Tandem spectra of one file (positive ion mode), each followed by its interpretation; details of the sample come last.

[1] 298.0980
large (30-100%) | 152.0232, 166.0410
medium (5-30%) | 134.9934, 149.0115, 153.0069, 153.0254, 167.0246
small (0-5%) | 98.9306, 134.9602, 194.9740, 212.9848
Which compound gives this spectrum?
Formula: undetermined. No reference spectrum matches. tR 0.9 min.

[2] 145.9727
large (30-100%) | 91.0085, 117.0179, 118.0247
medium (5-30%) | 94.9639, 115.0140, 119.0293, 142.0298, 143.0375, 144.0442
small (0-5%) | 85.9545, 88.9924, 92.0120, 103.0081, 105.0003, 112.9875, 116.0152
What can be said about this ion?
Likely inorganic or metal-containing ion. A better scan would help confirm this. (p = 0.75). tR 1.2 min.

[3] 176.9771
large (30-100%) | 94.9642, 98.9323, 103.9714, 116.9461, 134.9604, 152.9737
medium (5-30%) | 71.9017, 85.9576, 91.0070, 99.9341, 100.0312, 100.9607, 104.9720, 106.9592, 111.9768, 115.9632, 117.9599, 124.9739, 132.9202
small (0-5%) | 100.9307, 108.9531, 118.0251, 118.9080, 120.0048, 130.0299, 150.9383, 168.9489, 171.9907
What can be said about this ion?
Likely inorganic or metal-containing ion. (p = 0.80). tR 1.9 min.

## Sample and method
Sample origin: Xenorhabdus hominickii
Mass spectrometer: impact HD
Study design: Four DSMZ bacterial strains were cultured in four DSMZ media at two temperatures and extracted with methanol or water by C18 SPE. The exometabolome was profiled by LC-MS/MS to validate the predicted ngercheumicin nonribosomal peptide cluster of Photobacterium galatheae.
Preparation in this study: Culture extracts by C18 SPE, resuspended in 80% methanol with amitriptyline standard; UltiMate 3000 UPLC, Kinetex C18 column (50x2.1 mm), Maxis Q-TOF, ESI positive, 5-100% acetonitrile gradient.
Sample metadata: extract: methanol; strain: DSM 17903; medium: DSMZ medium 1; setting: growth temperature 28 C
Project: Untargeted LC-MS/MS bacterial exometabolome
Tags: Natural products
Accession: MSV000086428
